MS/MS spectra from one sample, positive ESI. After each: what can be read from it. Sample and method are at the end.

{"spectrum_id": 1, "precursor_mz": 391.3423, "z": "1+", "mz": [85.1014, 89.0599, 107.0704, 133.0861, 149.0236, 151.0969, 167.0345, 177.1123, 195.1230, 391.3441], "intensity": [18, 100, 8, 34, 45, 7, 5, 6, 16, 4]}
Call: Likely 2-[2-[2-(2-tetradecoxyethoxy)ethoxy]ethoxy]ethanol, CCCCCCCCCCCCCCOCCOCCOCCOCCO or a close isomer (C22H46O5, [M+H]+). Class: Organooxygen compounds. Elutes at 715 s.
Peak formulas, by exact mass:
- 85.1014 C6H13+
- 107.0704 C4H11O3+
- 151.0969 C6H15O4+
- 195.1230 C8H19O5+
- 391.3441 C22H47O5+ precursor
Structure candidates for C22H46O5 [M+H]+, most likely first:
- 2-[2-[2-(2-tetradecoxyethoxy)ethoxy]ethoxy]ethanol, CCCCCCCCCCCCCCOCCOCCOCCOCCO, p=0.71
- not listed, p=0.29

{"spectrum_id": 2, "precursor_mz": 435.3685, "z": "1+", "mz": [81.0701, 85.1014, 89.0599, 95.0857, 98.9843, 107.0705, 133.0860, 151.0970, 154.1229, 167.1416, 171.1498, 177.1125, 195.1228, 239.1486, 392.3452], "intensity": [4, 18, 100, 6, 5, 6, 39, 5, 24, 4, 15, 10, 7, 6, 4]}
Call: [M+H]+ of C24H50O6; a weak lead is CCCCCCCCCCCCCCOCCOCCOCCOCCOCCO or something close to it. Class: Organooxygen compounds. Elutes at 715 s.
Peak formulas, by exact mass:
- 81.0701 C6H9+
- 85.1014 C6H13+
- 95.0857 C7H11+
- 107.0705 C4H11O3+
- 151.0970 C6H15O4+
- 195.1228 C8H19O5+
- 239.1486 C10H23O6+
Structure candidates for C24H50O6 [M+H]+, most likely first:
- CCCCCCCCCCCCCCOCCOCCOCCOCCOCCO, p=0.54
- not listed, p=0.46

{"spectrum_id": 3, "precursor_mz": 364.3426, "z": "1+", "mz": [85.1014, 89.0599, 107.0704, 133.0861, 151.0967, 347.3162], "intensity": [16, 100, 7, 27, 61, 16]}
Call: [M+NH4]+ of C20H42O4; a weak lead is 2-[2-(2-tetradecoxyethoxy)ethoxy]ethanol, CCCCCCCCCCCCCCOCCOCCOCCO or something close to it. Class: Organooxygen compounds. Elutes at 715 s.
Peak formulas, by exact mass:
- 85.1014 C6H13+
- 107.0704 C4H11O3+
- 151.0967 C6H15O4+
- 347.3162 C20H43O4+ loss of NH3
Structure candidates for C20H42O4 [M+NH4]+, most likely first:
- 2-[2-(2-tetradecoxyethoxy)ethoxy]ethanol, CCCCCCCCCCCCCCOCCOCCOCCO, p=0.61
- not listed, p=0.39

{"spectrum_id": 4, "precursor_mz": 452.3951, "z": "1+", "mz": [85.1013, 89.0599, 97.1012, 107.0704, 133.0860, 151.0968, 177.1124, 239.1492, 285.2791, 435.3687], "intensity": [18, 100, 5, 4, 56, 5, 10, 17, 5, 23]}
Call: Likely CCCCCCCCCCCCCCOCCOCCOCCOCCOCCO or a close isomer (C24H50O6, [M+NH4]+). Class: Organooxygen compounds. Elutes at 716 s.
Peak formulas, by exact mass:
- 85.1013 C6H13+
- 97.1012 C7H13+
- 107.0704 C4H11O3+
- 151.0968 C6H15O4+
- 239.1492 C10H23O6+
- 435.3687 C24H51O6+ loss of NH3
Structure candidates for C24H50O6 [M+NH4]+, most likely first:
- CCCCCCCCCCCCCCOCCOCCOCCOCCOCCO, p=0.73
- not listed, p=0.27

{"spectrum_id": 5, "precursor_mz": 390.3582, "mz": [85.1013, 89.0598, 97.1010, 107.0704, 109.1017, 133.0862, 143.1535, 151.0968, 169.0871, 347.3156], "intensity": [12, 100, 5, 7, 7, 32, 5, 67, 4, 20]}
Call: Ion formula probably C22H48NO4+. Elutes at 716 s.
Peak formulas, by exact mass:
- 85.1013 C6H13+
- 97.1010 C7H13+
- 107.0704 C4H11O3+
- 109.1017 C8H13+
- 151.0968 C6H15O4+
- 347.3156 C20H43O4+ loss of C2H5N

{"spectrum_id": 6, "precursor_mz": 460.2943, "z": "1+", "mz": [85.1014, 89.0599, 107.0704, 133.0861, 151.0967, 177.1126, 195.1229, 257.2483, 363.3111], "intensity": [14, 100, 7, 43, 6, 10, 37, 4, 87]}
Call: Likely CCCCCCCCCCCCOCCOCCOCCOCCOS(=O)(=O)O or a close isomer (C20H42O8S, [M+NH4]+). Class: Organic sulfuric acids and derivatives. Elutes at 717 s.
Peak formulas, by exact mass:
- 85.1014 C6H13+
- 89.0599 C4H9O2+
- 107.0704 C4H11O3+
- 133.0861 C6H13O3+
- 151.0967 C6H15O4+
- 177.1126 C8H17O4+
- 195.1229 C8H19O5+
- 257.2483 C16H33O2+
- 363.3111 C20H43O5+ loss of H3NO3S
Structure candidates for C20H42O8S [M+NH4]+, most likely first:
- CCCCCCCCCCCCOCCOCCOCCOCCOS(=O)(=O)O, p=0.75
- not listed, p=0.25

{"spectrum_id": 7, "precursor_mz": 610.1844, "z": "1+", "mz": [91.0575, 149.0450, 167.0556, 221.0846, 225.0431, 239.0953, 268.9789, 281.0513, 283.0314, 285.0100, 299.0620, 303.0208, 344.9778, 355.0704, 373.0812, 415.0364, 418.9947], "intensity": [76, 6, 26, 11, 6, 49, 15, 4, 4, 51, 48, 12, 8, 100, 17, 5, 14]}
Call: Reads as siloxane background ion. Elutes at 717 s.

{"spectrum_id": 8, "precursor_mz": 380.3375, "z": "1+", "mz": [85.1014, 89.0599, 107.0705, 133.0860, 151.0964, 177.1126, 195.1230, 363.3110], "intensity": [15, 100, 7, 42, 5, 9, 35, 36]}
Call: Likely 3,6,9,12-Tetraoxatetracosan-1-ol, CCCCCCCCCCCCOCCOCCOCCOCCO or a close isomer (C20H42O5, [M+NH4]+). Class: Organooxygen compounds. Elutes at 717 s.
Peak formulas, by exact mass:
- 85.1014 C6H13+
- 107.0705 C4H11O3+
- 151.0964 C6H15O4+
- 195.1230 C8H19O5+
- 363.3110 C20H43O5+ loss of NH3
Structure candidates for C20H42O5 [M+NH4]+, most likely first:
- 3,6,9,12-Tetraoxatetracosan-1-ol, CCCCCCCCCCCCOCCOCCOCCOCCO, p=0.83
- 2-[2-[2-[2-(3-methylundecoxy)ethoxy]ethoxy]ethoxy]ethanol, CCCCCCCCC(C)CCOCCOCCOCCOCCO, p=0.06
- not listed, p=0.11

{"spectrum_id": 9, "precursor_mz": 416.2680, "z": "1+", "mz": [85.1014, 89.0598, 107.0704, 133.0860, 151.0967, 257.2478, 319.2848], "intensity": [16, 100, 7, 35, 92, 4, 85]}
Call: Likely 2-[2-(2-dodecoxyethoxy)ethoxy]ethyl hydrogen sulfate, CCCCCCCCCCCCOCCOCCOCCOS(=O)(=O)O or a close isomer (C18H38O7S, [M+NH4]+). Class: Organic sulfuric acids and derivatives. Elutes at 719 s.
Peak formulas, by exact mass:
- 85.1014 C6H13+
- 89.0598 C4H9O2+
- 107.0704 C4H11O3+
- 133.0860 C6H13O3+
- 151.0967 C6H15O4+
- 257.2478 C16H33O2+
- 319.2848 C18H39O4+ loss of H3NO3S
Structure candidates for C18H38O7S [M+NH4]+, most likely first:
- 2-[2-(2-dodecoxyethoxy)ethoxy]ethyl hydrogen sulfate, CCCCCCCCCCCCOCCOCCOCCOS(=O)(=O)O, p=0.70
- not listed, p=0.30

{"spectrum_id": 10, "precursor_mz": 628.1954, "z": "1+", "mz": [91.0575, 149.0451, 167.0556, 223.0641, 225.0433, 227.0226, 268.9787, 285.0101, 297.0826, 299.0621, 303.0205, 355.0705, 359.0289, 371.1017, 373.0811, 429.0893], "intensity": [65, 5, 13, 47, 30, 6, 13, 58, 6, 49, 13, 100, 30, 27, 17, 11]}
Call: Reads as siloxane background ion. Elutes at 721 s.

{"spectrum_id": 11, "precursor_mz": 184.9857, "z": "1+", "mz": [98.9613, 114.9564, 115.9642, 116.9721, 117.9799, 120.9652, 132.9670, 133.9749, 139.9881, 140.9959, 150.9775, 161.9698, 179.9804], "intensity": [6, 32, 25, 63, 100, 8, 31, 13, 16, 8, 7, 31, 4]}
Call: Reads as inorganic or metal-containing ion. Elutes at 721 s.

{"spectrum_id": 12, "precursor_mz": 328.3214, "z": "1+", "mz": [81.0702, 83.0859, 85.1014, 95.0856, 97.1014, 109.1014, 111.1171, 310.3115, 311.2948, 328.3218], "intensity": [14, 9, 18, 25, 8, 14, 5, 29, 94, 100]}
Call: Likely NAE 18:0, CCCCCCCCCCCCCCCCCC(=O)NCCO or a close isomer (C20H41NO2, [M+H]+). Class: Organonitrogen compounds. Elutes at 727 s.
Peak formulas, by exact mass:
- 81.0702 C6H9+
- 83.0859 C6H11+
- 85.1014 C6H13+
- 95.0856 C7H11+
- 97.1014 C7H13+
- 109.1014 C8H13+
- 111.1171 C8H15+
- 310.3115 C20H40NO+ loss of H2O
- 311.2948 C20H39O2+ loss of NH3
- 328.3218 C20H42NO2+ precursor
Structure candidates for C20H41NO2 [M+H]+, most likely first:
- NAE 18:0, CCCCCCCCCCCCCCCCCC(=O)NCCO, p=0.82
- not listed, p=0.18

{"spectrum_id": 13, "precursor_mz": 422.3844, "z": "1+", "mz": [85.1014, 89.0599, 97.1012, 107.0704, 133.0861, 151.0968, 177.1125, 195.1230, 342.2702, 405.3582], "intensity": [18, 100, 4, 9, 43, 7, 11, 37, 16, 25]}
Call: [M+NH4]+ of C23H48O5; a weak lead is 2-[2-[2-(2-pentadecoxyethoxy)ethoxy]ethoxy]ethanol, CCCCCCCCCCCCCCCOCCOCCOCCOCCO or something close to it. Class: Organooxygen compounds. Elutes at 732 s.
Peak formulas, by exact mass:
- 85.1014 C6H13+
- 97.1012 C7H13+
- 107.0704 C4H11O3+
- 151.0968 C6H15O4+
- 195.1230 C8H19O5+
- 405.3582 C23H49O5+ loss of NH3
Structure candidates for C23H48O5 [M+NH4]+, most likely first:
- 2-[2-[2-(2-pentadecoxyethoxy)ethoxy]ethoxy]ethanol, CCCCCCCCCCCCCCCOCCOCCOCCOCCO, p=0.52
- not listed, p=0.48

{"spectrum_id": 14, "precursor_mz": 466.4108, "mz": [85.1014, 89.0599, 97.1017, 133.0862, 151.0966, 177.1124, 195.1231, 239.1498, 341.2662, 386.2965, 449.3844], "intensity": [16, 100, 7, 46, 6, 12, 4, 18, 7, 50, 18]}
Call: [M+NH4]+ of C25H52O6; a weak lead is CCCCCCCCCCCCCCCOCCOCCOCCOCCOCCO or something close to it. Class: Organooxygen compounds. Elutes at 733 s.
Peak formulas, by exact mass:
- 85.1014 C6H13+
- 97.1017 C7H13+
- 151.0966 C6H15O4+
- 195.1231 C8H19O5+
- 239.1498 C10H23O6+
- 449.3844 C25H53O6+ loss of NH3
Structure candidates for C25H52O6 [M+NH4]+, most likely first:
- CCCCCCCCCCCCCCCOCCOCCOCCOCCOCCO, p=0.51
- not listed, p=0.49

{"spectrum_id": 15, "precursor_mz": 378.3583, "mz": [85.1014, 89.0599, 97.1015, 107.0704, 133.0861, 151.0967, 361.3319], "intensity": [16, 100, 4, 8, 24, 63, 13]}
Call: [M+NH4]+ of C21H44O4; a weak lead is 2-[2-(2-pentadecoxyethoxy)ethoxy]ethanol, CCCCCCCCCCCCCCCOCCOCCOCCO or something close to it. Class: Organooxygen compounds. Elutes at 733 s.
Peak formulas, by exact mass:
- 85.1014 C6H13+
- 97.1015 C7H13+
- 107.0704 C4H11O3+
- 151.0967 C6H15O4+
- 361.3319 C21H45O4+ loss of NH3
Structure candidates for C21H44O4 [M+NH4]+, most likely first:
- 2-[2-(2-pentadecoxyethoxy)ethoxy]ethanol, CCCCCCCCCCCCCCCOCCOCCOCCO, p=0.66
- not listed, p=0.34

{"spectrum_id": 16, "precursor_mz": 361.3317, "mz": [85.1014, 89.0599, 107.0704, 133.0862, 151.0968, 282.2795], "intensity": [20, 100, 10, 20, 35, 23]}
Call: Likely 2-[2-(2-pentadecoxyethoxy)ethoxy]ethanol, CCCCCCCCCCCCCCCOCCOCCOCCO or a close isomer (C21H44O4, [M+H]+). Class: Organooxygen compounds. Elutes at 735 s.
Peak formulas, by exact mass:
- 85.1014 C6H13+
- 107.0704 C4H11O3+
- 151.0968 C6H15O4+
Structure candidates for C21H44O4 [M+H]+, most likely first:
- 2-[2-(2-pentadecoxyethoxy)ethoxy]ethanol, CCCCCCCCCCCCCCCOCCOCCOCCO, p=0.73
- not listed, p=0.27

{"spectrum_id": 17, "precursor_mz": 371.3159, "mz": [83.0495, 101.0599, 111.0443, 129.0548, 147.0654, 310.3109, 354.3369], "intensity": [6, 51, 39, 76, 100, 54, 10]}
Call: [M+H]+ of C22H42O4; best candidate, uncertain: Di(2-ethylhexyl) adipate, CCCCC(CC)COC(=O)CCCCC(=O)OCC(CC)CCCC. Class: Fatty Acyls. Elutes at 750 s.
Peak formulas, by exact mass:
- 83.0495 C5H7O+
- 101.0599 C5H9O2+
- 111.0443 C6H7O2+
- 129.0548 C6H9O3+
- 147.0654 C6H11O4+
Structure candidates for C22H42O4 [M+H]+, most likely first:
- Di(2-ethylhexyl) adipate, CCCCC(CC)COC(=O)CCCCC(=O)OCC(CC)CCCC, p=0.69
- bis(2,2,4-trimethylpentyl) hexanedioate, CC(C)CC(C)(C)COC(=O)CCCCC(=O)OCC(C)(C)CC(C)C, p=0.05
- Dioctyl adipate, CCCCCCCCOC(=O)CCCCC(=O)OCCCCCCCC, p=0.04
- not listed, p=0.22

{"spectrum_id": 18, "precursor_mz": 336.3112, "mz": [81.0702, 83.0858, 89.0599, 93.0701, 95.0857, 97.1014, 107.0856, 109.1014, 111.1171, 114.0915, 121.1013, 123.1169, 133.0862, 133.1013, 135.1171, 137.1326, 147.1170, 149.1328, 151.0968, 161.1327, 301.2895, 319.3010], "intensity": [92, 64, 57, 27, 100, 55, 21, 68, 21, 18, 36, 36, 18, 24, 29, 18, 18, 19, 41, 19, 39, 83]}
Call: Likely Triethylene Glycol Monododecyl Ether, CCCCCCCCCCCCOCCOCCOCCO or a close isomer (C18H38O4, [M+NH4]+). Elutes at 752 s.
Peak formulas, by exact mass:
- 81.0702 C6H9+
- 83.0858 C6H11+
- 93.0701 C7H9+
- 95.0857 C7H11+
- 97.1014 C7H13+
- 107.0856 C8H11+
- 109.1014 C8H13+
- 111.1171 C8H15+
- 121.1013 C9H13+
- 123.1169 C9H15+
- 133.1013 C10H13+
- 135.1171 C10H15+
- 137.1326 C10H17+
- 147.1170 C11H15+
- 149.1328 C11H17+
- 151.0968 C6H15O4+
- 161.1327 C12H17+
Structure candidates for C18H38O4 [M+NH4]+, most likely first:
- Triethylene Glycol Monododecyl Ether, CCCCCCCCCCCCOCCOCCOCCO, p=0.75
- 2-[2-[2-(3-methylundecoxy)ethoxy]ethoxy]ethanol, CCCCCCCCC(C)CCOCCOCCOCCO, p=0.03
- not listed, p=0.22

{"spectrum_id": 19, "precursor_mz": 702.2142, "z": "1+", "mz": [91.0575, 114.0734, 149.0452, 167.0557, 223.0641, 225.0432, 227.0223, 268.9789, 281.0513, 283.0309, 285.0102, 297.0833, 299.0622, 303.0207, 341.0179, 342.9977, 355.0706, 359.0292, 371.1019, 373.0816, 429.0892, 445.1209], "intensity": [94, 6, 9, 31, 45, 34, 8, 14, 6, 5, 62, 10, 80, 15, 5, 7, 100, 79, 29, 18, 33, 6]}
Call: Reads as siloxane background ion. Elutes at 755 s.

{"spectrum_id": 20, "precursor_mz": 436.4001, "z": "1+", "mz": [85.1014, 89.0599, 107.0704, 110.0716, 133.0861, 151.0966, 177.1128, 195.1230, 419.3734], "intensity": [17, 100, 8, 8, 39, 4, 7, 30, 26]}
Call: Likely 2-[2-[2-(2-hexadecoxyethoxy)ethoxy]ethoxy]ethanol, CCCCCCCCCCCCCCCCOCCOCCOCCOCCO or a close isomer (C24H50O5, [M+NH4]+). Class: Organooxygen compounds. Elutes at 755 s.
Peak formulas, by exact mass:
- 85.1014 C6H13+
- 107.0704 C4H11O3+
- 151.0966 C6H15O4+
- 195.1230 C8H19O5+
- 419.3734 C24H51O5+ loss of NH3
Structure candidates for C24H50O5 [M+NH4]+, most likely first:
- 2-[2-[2-(2-hexadecoxyethoxy)ethoxy]ethoxy]ethanol, CCCCCCCCCCCCCCCCOCCOCCOCCOCCO, p=0.73
- not listed, p=0.27

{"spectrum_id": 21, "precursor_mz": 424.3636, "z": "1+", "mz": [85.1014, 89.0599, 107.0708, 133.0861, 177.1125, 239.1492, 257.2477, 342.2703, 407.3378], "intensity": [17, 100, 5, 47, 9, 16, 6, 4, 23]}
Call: Likely Laureth-5, CCCCCCCCCCCCOCCOCCOCCOCCOCCO or a close isomer (C22H46O6, [M+NH4]+). Class: Organooxygen compounds. Elutes at 756 s.
Peak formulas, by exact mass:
- 85.1014 C6H13+
- 107.0708 C4H11O3+
- 239.1492 C10H23O6+
- 407.3378 C22H47O6+ loss of NH3
Structure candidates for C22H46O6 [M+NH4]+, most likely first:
- Laureth-5, CCCCCCCCCCCCOCCOCCOCCOCCOCCO, p=0.82
- not listed, p=0.18

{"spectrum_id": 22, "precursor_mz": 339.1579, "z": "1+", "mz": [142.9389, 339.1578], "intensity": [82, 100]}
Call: Ion formula probably C14H28O7P+. May be an in-source fragment. Elutes at 756 s.

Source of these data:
Source given for the study: environmental samples
Acquired on: Q Exactive
Run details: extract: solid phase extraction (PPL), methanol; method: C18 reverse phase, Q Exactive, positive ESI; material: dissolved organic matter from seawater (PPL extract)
Project: Lab ETNP 2017 and 2018
